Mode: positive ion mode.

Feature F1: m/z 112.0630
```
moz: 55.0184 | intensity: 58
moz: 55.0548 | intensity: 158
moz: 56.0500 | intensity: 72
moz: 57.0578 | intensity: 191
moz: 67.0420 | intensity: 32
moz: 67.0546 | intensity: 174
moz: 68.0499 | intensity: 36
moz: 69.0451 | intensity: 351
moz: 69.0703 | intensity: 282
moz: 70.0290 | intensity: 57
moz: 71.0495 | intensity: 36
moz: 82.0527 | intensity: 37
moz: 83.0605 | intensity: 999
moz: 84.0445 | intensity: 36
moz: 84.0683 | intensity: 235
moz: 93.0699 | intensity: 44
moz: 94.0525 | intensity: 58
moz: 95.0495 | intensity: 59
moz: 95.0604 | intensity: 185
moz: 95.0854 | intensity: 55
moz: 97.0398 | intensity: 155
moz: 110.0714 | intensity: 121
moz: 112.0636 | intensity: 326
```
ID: Neutral losses: CO to 84.0683. Low-mass fragments fit 95.0604 C5H7N2+, 83.0605 C4H7N2+, 69.0451 C3H5N2+, 67.0546 C5H7+, 55.0548 C4H7+. No confident formula. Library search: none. Elutes at 0.1 min.

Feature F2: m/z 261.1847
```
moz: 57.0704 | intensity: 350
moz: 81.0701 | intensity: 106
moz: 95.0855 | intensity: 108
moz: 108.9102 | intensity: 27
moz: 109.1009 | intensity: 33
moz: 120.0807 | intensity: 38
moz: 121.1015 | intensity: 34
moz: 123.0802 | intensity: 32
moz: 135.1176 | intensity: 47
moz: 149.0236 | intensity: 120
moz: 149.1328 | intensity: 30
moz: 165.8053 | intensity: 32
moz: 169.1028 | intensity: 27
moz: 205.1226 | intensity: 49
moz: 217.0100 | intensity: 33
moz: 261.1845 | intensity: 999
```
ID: Neutral losses: C4H8 to 205.1226. Low-mass fragments fit 135.1176 C10H15+, 121.1015 C9H13+, 95.0855 C7H11+, 81.0701 C6H9+, 57.0704 C4H9+. No confident formula. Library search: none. Elutes at 0.1 min.

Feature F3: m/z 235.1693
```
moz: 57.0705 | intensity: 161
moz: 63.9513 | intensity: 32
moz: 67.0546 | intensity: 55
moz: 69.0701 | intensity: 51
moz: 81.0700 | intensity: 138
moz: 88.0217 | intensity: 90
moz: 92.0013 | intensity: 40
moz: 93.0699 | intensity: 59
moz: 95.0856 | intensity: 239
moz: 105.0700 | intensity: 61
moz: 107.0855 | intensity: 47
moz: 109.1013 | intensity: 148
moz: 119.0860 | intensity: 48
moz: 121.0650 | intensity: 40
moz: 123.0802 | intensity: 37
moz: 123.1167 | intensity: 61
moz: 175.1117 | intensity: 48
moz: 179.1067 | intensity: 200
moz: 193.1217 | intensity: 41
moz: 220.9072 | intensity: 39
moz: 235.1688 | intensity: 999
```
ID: Neutral losses: C3H6 to 193.1217, C4H8 to 179.1067. Main product ions: 179.1067 C11H15O2+, 95.0856 C7H11+. [M+H]+ of C15H22O2; probably 3,5-Ditert-butyl-4-hydroxybenzaldehyde, CC(C)(C)c1cc(C=O)cc(C(C)(C)C)c1O or a near isomer. Estimated probability 0.78. Elutes at 0.1 min.
Chance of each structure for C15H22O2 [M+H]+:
  3,5-Ditert-butyl-4-hydroxybenzaldehyde, CC(C)(C)c1cc(C=O)cc(C(C)(C)C)c1O 0.48
  3,5-Di-tert-butylsalicylaldehyde, CC(C)(C)c1cc(C=O)c(O)c(C(C)(C)C)c1 0.09
  something else 0.43

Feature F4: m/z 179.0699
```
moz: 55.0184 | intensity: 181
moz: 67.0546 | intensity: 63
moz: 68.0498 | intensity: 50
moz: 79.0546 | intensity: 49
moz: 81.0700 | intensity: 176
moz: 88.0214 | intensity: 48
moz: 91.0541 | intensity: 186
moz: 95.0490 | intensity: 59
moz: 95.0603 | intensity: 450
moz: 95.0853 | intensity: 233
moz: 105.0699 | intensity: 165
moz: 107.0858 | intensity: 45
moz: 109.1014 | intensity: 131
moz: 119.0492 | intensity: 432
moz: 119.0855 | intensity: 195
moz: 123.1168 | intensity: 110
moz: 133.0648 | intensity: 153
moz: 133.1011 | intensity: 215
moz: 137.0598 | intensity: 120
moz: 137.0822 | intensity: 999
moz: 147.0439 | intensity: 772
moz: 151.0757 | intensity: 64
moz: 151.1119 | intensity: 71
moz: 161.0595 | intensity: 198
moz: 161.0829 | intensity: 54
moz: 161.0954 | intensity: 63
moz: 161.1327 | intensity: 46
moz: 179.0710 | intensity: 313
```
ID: Neutral losses: H2O to 161.0595, CH4O to 147.0439, C2H4O2 to 119.0492, C2H2O3 to 105.0699. Peaks explained: 161.0595 C10H9O2+, 147.0439 C9H7O2+, 119.0492 C8H7O+, 95.0853 C7H11+, 91.0541 C7H7+, 55.0184 C3H3O+. Composition C10H11O3+; not identified further. Estimated probability 1.00. Elutes at 0.1 min.

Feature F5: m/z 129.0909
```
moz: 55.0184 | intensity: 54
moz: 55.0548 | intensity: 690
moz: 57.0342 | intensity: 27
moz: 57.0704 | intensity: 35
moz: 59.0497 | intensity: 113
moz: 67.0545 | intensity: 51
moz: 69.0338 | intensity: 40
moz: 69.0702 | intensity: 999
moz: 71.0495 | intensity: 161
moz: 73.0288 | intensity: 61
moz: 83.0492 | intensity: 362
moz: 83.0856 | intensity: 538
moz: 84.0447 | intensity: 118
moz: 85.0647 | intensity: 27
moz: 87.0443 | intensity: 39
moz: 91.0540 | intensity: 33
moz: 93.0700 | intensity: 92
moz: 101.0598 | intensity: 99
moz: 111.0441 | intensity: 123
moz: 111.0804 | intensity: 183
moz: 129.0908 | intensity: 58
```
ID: Neutral losses: H2O to 111.0804, CH2O2 to 83.0856, C2H6O to 83.0492, C2H4O2 to 69.0702. Fragment formulas: 69.0702 C5H9+, 55.0548 C4H7+. Likely formula C7H12O2 ([M+H]+, ion C7H13O2+). Estimated probability 0.89. Elutes at 0.2 min.

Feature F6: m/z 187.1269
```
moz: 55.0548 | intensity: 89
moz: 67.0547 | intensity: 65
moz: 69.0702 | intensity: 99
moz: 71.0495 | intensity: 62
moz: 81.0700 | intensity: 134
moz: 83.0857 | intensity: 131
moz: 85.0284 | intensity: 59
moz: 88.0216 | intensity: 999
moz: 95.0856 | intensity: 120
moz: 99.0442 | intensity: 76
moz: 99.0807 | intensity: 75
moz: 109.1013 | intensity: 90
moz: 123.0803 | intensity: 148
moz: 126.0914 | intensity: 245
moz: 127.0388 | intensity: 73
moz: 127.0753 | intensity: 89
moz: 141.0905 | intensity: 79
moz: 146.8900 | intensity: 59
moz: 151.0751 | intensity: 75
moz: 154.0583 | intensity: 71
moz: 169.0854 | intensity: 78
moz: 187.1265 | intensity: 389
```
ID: Assigned ions: 88.0216 C3H6NS+, 83.0857 C6H11+, 81.0700 C6H9+. Best ion formula, uncertain: C9H19N2S+. Estimated probability 0.58. Elutes at 0.3 min.
Chance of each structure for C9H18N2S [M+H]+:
  3-cyclohexyl-1,1-dimethylthiourea, CN(C)C(=S)NC1CCCCC1 0.49
  something else 0.51

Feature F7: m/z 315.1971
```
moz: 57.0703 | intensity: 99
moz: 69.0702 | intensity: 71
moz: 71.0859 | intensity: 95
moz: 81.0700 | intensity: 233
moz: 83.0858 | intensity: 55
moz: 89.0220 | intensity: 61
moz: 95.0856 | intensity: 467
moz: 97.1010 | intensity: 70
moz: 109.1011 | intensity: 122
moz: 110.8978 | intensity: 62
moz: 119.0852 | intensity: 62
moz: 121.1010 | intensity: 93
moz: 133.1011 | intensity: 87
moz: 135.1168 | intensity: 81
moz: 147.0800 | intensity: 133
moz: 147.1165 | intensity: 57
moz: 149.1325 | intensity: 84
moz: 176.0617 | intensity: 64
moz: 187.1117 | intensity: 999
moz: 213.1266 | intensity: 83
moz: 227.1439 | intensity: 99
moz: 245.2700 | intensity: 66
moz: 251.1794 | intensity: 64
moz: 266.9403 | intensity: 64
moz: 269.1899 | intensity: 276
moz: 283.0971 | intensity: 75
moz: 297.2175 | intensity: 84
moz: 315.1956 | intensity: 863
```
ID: Main product ions: 269.1899 C19H25O+, 187.1117 C13H15O+, 147.0800 C10H11O+, 109.1011 C8H13+, 95.0856 C7H11+, 81.0700 C6H9+. Likely formula C20H26O3 ([M+H]+, ion C20H27O3+). Likely class: Prenol lipids. Estimated probability 0.89. Elutes at 0.3 min.
Chance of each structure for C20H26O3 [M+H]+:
  CC(C)c1ccc2c(c1)C(=O)CC1C(C)(C(=O)O)CCCC21C 0.19
  CC(C)c1ccc2c(c1)C(=O)CC1C(C)(OC=O)CCCC21C 0.11
  CC(C)c1ccc2c(c1)CC(=O)C1C(C)(C(=O)O)CCCC21C 0.04
  CC(C)c1ccc2c(c1)C(=O)CC1(C)C(C(=O)O)CCCC21C 0.03
  something else 0.63

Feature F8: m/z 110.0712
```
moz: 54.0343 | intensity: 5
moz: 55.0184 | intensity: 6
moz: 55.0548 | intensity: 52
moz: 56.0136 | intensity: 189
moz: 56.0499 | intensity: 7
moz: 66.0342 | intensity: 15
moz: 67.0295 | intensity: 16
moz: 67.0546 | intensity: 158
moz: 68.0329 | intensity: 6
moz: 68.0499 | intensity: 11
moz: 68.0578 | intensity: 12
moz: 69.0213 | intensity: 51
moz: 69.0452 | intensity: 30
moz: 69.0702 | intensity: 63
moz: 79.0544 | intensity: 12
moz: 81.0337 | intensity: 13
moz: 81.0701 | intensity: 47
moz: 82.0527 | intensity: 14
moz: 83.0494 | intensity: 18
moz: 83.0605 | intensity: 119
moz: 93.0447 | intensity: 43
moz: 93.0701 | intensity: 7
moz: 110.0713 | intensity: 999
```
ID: Neutral losses: NH3 to 93.0447, HCN to 83.0605. Assigned ions: 93.0447 C5H5N2+, 83.0605 C4H7N2+, 69.0452 C3H5N2+, 55.0548 C4H7+. Likely formula C5H7N3 ([M+H]+, ion C5H8N3+). Elutes at 0.3 min.

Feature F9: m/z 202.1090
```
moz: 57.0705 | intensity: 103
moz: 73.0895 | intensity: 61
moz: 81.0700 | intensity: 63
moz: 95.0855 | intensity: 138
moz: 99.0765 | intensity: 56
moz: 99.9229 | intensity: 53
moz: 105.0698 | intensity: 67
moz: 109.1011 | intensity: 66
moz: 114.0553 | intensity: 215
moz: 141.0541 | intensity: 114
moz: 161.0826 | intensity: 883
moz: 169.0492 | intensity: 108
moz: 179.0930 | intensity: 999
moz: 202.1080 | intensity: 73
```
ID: Composition C10H12N5+; not identified further. Some main peaks are unassigned, so the spectrum may be mixed. Elutes at 0.4 min.

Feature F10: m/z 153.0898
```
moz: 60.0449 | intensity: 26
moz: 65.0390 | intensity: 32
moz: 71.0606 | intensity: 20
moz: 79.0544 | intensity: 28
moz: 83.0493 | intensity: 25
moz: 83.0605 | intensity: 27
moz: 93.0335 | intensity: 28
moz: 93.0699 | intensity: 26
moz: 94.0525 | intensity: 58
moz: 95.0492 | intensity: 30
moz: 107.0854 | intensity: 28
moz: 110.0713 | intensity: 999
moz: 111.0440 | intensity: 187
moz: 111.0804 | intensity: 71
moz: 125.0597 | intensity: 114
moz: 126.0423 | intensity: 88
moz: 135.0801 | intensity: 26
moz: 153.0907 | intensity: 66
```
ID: Neutral losses: C2H4 to 125.0597, C3H6 to 111.0440. Assigned ions: 125.0597 C7H9O2+, 111.0804 C7H11O+, 111.0440 C6H7O2+. Likely formula C9H12O2 ([M+H]+, ion C9H13O2+). Elutes at 0.4 min.

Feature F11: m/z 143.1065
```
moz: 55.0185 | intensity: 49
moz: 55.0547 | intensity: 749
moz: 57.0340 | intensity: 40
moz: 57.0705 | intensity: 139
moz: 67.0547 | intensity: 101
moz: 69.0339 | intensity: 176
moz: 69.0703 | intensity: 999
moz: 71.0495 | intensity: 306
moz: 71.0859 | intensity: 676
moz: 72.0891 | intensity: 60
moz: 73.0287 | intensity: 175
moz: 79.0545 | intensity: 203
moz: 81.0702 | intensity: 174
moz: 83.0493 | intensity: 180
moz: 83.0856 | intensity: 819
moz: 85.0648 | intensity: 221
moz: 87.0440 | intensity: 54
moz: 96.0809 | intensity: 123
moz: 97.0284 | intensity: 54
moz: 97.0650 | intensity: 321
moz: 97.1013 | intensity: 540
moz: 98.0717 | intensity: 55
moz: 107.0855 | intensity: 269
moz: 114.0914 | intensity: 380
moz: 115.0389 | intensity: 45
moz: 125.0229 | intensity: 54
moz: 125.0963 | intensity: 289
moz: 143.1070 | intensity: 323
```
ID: Neutral losses: H2O to 125.0963, CH2O2 to 97.1013, C2H6O to 97.0650, C2H4O2 to 83.0856. Likely formula C8H14O2 ([M+H]+, ion C8H15O2+). Estimated probability 0.81. Elutes at 0.5 min.
Chance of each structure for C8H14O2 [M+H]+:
  CCCC1CCCC(=O)O1 0.10
  something else 0.90

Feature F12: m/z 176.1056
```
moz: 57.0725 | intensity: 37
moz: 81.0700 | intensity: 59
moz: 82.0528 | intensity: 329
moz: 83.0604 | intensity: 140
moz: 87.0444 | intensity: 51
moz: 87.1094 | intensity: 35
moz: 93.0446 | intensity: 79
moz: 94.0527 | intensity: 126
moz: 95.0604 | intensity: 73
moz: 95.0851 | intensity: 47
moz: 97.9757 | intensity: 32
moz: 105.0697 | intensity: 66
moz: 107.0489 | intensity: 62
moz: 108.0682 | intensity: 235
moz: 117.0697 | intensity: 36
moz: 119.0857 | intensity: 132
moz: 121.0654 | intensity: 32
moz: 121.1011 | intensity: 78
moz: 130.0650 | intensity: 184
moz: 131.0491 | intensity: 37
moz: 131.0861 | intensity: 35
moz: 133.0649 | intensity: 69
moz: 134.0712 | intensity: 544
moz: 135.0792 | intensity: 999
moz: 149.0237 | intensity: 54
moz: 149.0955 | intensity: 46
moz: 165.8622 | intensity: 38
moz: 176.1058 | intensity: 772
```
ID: Neutral losses: C2H6O to 130.0650. Best ion formula, uncertain: C11H14NO+. The call may need more than this one scan. Elutes at 0.5 min.

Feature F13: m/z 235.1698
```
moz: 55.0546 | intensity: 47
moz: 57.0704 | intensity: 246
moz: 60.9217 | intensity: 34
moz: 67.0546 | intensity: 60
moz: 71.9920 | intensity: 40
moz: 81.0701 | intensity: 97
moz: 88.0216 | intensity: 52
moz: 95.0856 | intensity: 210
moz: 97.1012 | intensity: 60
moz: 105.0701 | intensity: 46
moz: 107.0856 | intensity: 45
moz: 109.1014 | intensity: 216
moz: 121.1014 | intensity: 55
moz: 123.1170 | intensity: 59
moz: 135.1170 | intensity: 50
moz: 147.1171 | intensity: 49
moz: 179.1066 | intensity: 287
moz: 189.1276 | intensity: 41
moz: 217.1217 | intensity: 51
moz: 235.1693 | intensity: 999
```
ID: Neutral losses: C2H6O to 189.1276, C4H8 to 179.1066. Assigned ions: 179.1066 C11H15O2+, 109.1014 C8H13+, 95.0856 C7H11+, 81.0701 C6H9+, 67.0546 C5H7+, 57.0704 C4H9+. [M+H]+ of C15H22O2; probably 3,5-Ditert-butyl-4-hydroxybenzaldehyde, CC(C)(C)c1cc(C=O)cc(C(C)(C)C)c1O or a near isomer. Estimated probability 0.78. Elutes at 0.5 min.
Chance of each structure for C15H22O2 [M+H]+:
  3,5-Ditert-butyl-4-hydroxybenzaldehyde, CC(C)(C)c1cc(C=O)cc(C(C)(C)C)c1O 0.48
  3,5-Di-tert-butylsalicylaldehyde, CC(C)(C)c1cc(C=O)c(O)c(C(C)(C)C)c1 0.09
  something else 0.43

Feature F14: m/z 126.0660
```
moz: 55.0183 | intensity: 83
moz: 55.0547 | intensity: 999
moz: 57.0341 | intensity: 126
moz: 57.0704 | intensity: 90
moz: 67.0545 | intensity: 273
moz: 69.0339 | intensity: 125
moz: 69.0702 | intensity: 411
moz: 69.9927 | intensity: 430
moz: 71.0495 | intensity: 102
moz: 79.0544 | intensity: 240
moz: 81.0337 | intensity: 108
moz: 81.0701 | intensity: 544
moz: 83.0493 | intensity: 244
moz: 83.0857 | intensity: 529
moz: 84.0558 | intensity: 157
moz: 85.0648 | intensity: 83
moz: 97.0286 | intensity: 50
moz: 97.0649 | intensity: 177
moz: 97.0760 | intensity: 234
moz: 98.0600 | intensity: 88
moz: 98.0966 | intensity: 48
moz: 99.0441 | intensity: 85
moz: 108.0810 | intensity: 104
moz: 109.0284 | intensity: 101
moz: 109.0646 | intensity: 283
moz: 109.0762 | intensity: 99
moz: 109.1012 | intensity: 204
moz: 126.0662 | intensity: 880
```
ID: Neutral losses: C2H2O to 84.0558. Composition C5H8N3O+; not identified further. This scan alone may not settle the call. Elutes at 0.5 min.

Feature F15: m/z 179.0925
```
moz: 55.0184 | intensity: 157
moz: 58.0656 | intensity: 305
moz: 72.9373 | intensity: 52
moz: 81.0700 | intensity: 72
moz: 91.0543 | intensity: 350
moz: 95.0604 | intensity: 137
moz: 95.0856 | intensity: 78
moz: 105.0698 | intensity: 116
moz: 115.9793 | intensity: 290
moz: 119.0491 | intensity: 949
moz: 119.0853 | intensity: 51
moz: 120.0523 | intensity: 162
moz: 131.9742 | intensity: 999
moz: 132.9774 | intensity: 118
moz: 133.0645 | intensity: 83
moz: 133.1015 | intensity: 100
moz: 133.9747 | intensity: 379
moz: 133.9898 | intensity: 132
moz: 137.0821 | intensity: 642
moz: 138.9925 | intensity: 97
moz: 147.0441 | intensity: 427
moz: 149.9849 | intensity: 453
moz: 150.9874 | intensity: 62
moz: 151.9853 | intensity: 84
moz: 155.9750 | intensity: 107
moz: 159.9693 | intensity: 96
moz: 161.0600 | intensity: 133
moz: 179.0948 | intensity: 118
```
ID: Neutral losses: C2H2O to 137.0821. Best ion formula, uncertain: C8H11N4O+. This scan alone may not settle the call. Elutes at 0.5 min.

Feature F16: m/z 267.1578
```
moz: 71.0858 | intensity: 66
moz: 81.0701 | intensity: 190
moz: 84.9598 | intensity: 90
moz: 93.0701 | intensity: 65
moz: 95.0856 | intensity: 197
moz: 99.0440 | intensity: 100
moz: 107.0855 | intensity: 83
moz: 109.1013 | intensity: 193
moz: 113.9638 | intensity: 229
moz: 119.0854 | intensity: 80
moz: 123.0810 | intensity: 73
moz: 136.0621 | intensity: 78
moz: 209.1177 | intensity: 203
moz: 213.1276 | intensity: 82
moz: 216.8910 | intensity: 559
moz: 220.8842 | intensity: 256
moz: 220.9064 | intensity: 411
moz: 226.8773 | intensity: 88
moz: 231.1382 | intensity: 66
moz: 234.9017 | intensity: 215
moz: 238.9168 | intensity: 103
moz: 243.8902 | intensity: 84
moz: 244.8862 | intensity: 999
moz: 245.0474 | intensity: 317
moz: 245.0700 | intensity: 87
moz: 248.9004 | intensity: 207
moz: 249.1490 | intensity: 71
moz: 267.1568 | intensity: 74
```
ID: Best ion formula, uncertain: C15H23O4+. This scan alone may not settle the call. Some main peaks are unassigned, so the spectrum may be mixed. Elutes at 0.5 min.

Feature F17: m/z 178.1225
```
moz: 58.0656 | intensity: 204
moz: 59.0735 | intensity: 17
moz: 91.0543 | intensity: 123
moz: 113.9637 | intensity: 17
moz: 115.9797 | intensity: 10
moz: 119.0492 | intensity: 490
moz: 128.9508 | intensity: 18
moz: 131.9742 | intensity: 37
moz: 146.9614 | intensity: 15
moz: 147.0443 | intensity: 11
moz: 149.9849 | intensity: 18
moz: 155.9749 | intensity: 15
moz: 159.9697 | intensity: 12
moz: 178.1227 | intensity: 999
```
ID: Neutral losses: C3H9N to 119.0492. Likely formula C11H15NO ([M+H]+, ion C11H16NO+). This scan alone may not settle the call. Estimated probability 0.88. Elutes at 0.6 min.

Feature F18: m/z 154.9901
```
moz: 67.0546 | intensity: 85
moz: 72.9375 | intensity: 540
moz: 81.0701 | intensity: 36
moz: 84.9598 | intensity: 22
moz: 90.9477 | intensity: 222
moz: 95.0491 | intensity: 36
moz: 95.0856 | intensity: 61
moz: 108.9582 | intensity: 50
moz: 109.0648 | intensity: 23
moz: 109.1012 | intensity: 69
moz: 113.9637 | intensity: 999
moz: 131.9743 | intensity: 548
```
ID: Reads as inorganic or metal-containing ion. Estimated probability 0.80. Elutes at 0.6 min.

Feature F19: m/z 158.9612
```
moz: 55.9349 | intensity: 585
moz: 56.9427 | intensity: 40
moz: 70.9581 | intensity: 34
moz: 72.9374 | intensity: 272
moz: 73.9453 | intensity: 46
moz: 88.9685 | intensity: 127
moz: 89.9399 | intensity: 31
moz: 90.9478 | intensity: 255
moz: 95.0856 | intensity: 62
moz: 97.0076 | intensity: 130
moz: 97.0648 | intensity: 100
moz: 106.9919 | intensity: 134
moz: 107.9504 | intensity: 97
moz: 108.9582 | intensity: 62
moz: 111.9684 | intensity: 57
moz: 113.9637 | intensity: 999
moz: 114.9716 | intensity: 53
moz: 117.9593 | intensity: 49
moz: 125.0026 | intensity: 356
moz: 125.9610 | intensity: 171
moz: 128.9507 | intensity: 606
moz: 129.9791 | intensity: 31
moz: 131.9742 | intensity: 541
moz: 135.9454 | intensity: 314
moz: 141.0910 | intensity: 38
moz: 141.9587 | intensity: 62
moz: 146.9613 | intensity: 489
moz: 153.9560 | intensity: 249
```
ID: Reads as inorganic or metal-containing ion. Estimated probability 0.80. Elutes at 0.6 min.

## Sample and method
Mass spectrometer: Q Exactive
This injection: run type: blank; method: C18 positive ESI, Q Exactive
Data set: Amerindians UrbanizationGradient
Tags: feces, urine, skin, urban
MassIVE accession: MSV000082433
